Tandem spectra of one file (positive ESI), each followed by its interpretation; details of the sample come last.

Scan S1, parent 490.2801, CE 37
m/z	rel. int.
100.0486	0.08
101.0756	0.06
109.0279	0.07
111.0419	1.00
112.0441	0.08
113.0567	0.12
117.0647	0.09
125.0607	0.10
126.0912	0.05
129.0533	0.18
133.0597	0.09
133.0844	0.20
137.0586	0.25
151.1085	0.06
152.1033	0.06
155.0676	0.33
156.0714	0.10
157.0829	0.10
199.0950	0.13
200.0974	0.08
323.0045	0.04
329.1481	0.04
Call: Small ions: 126.0912 C7H12NO+, 117.0647 C4H9N2O2+, 109.0279 C6H5O2+. Observed at 281 s.

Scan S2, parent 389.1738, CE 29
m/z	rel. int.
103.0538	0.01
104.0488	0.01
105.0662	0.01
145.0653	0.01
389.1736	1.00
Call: Best ion formula, uncertain: C22H27O6+. What was isolated is the M+2 isotope of that ion. Observed at 296 s.

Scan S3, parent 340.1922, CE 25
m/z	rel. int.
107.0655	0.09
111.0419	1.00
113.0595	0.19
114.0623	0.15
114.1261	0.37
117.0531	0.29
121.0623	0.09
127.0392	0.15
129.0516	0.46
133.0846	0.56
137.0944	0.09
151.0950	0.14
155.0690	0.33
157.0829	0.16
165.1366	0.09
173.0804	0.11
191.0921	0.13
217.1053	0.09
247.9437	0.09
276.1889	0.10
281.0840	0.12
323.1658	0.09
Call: Small ions: 117.0531 C5H9O3+, 114.1261 C7H16N+, 113.0595 C6H9O2+. Observed at 257 s.

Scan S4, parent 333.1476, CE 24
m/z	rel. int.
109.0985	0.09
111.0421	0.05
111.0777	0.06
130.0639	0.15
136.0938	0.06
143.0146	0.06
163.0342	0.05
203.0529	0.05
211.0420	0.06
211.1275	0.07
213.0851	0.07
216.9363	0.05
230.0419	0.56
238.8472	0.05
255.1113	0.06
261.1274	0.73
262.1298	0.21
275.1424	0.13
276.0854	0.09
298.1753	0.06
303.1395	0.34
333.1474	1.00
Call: Small ions: 130.0639 C9H8N+. Often a marker: 130.0639 (indole methylene); isomers are possible. Observed at 274 s.

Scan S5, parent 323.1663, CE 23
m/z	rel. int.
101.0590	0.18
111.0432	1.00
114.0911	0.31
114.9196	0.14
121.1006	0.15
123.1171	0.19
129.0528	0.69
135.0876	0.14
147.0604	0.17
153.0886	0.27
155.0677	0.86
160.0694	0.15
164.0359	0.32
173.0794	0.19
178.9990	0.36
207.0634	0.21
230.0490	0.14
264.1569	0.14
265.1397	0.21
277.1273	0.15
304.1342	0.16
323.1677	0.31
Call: Small ions: 121.1006 C9H13+, 114.0911 C6H12NO+, 101.0590 C5H9O2+. Observed at 280 s.

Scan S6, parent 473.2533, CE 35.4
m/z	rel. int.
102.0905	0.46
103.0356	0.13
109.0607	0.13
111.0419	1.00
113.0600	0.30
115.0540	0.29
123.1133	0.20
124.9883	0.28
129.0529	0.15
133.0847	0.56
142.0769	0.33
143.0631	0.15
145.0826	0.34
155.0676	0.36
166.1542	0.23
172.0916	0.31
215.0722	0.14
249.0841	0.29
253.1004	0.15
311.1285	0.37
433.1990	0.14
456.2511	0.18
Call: Small ions: 115.0540 C9H7+. Observed at 315 s.

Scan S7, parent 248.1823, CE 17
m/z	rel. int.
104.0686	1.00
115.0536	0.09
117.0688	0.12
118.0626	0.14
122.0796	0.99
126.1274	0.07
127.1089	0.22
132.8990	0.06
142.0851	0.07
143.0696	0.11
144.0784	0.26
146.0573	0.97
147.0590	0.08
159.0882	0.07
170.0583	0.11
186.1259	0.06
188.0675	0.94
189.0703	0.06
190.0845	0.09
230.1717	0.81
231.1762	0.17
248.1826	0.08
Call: Precursor loses H2O to 230.1717. Small ions: 122.0796 C4H12NO3+. Observed at 276 s.

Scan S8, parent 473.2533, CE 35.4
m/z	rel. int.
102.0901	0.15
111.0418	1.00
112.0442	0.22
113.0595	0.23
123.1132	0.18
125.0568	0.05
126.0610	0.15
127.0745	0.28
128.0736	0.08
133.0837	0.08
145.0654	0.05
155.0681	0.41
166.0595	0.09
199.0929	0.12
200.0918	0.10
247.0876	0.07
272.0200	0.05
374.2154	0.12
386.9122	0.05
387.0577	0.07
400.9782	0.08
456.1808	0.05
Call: Small ions: 127.0745 C7H11O2+, 113.0595 C6H9O2+. Observed at 284 s.

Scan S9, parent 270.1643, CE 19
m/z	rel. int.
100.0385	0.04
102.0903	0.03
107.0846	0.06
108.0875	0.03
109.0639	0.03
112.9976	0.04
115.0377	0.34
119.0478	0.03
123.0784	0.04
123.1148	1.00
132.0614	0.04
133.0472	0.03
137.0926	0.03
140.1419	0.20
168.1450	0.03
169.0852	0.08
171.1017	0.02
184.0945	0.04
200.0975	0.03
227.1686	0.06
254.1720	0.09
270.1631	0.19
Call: Small ions: 140.1419 C9H18N+, 107.0846 C8H11+. Observed at 277 s.

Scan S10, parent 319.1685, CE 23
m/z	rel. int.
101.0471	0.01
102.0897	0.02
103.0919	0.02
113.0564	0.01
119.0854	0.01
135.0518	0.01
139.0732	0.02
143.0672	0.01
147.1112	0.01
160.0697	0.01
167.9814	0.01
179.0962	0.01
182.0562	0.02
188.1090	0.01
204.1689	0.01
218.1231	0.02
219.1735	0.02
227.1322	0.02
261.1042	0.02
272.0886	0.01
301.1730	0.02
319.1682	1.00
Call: Small ions: 147.1112 C6H15N2O2+, 119.0854 C9H11+. Observed at 315 s.

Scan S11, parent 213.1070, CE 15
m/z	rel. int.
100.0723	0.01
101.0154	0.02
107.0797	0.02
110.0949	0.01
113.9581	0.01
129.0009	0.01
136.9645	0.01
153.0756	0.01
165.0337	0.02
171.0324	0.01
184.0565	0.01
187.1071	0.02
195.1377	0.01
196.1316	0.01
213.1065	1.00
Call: Small ions: 107.0797 C3H11N2O2+. Observed at 294 s.

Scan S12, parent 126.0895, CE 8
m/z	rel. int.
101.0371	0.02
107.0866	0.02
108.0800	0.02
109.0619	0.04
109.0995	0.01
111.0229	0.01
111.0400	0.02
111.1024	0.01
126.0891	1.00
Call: Precursor loses NH3 to 109.0619, H2O to 108.0800. Small ions: 108.0800 C7H10N+. Observed at 316 s.

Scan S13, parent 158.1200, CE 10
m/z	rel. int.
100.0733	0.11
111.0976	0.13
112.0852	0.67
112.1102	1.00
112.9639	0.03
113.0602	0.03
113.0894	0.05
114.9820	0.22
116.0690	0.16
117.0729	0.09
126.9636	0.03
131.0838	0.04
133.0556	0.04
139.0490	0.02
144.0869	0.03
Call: No annotation. Observed at 270 s.

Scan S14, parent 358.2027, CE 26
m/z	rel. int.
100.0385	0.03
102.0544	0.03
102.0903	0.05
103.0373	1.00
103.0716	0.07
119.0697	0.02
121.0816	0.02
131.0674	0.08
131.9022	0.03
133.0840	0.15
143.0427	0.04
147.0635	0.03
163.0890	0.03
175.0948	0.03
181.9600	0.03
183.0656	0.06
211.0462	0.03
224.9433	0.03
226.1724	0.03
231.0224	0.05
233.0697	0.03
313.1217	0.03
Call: Small ions: 103.0373 C4H7O3+. Tentative formulas, best first: C18H32NO4S+ (59% of fragment height). Observed at 287 s.

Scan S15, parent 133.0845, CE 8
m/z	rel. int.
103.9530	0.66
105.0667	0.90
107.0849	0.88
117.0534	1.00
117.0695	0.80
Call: Best ion formula, uncertain: C6H13O3+. Observed at 263 s.

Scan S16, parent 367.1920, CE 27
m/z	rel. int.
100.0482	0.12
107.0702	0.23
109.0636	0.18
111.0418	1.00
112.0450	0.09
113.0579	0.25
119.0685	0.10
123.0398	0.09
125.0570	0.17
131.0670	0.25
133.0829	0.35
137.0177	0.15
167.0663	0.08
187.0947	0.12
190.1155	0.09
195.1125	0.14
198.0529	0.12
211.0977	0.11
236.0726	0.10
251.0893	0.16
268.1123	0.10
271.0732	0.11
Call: Small ions: 119.0685 C5H11O3+, 107.0702 C4H11O3+. Observed at 287 s.

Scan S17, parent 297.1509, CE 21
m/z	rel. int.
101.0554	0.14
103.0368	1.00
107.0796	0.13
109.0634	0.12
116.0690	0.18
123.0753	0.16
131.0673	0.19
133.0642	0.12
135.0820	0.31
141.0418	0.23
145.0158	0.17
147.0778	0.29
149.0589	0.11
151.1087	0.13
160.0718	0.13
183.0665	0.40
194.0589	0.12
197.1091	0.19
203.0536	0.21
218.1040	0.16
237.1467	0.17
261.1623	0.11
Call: Small ions: 116.0690 C5H10NO2+. Observed at 264 s.

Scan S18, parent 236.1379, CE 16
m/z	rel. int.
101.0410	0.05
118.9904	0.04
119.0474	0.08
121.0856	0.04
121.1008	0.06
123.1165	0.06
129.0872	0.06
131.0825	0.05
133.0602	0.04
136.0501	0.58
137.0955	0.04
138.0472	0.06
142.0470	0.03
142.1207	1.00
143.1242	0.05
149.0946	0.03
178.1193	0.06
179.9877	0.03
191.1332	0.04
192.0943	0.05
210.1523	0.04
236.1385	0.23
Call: Best ion formula, uncertain: C12H18N3O2+. The spectrum may be mixed. Observed at 306 s.
Peaks: 236.1385 precursor; 142.1207 C8H16NO+; 137.0955 C9H13O+; 136.0501 C6H6N3O+; 123.1165 C9H15+; 121.1008 C9H13+; 119.0474 C8H7O+

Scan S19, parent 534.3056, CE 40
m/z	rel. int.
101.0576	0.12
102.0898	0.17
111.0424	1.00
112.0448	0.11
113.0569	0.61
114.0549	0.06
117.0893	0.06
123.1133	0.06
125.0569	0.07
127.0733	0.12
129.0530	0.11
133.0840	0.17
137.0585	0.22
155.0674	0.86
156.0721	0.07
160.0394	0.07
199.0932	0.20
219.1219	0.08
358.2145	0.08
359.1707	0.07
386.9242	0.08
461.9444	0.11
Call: Small ions: 114.0549 C5H8NO2+. Observed at 309 s.

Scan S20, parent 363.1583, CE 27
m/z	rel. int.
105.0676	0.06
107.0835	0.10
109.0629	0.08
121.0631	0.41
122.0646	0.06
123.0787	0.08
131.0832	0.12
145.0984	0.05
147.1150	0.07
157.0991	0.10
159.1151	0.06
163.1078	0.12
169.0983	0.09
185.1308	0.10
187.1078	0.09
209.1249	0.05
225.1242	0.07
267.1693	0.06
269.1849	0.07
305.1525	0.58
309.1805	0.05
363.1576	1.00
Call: Small ions: 159.1151 C12H15+, 157.0991 C12H13+, 147.1150 C11H15+. The spectrum may be mixed. Observed at 288 s.

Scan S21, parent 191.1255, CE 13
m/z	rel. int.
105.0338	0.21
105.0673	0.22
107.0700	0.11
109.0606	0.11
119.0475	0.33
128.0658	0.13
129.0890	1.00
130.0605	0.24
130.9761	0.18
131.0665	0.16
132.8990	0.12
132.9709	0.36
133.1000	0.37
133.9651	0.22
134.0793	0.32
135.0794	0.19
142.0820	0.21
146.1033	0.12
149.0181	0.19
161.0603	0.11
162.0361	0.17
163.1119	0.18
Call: Precursor loses CH3NO to 146.1033. Small ions: 134.0793 C5H12NO3+, 107.0700 C4H11O3+. Observed at 297 s.

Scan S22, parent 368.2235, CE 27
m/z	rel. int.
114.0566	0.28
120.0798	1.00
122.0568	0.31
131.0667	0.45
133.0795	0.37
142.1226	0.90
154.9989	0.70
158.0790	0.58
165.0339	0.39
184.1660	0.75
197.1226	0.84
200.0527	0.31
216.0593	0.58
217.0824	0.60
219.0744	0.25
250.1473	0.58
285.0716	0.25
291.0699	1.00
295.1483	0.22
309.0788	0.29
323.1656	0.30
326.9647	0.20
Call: Precursor loses C2H7N to 323.1656. Small ions: 120.0798 C8H10N+. Often a marker: 120.0798 (phenylalanine immonium); isomers are possible. Observed at 256 s.

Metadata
Sample origin: Homo sapiens
Acquired on: Agilent 6550 QTOF
Material: follicular fluid
Method: RPLC positive mode
This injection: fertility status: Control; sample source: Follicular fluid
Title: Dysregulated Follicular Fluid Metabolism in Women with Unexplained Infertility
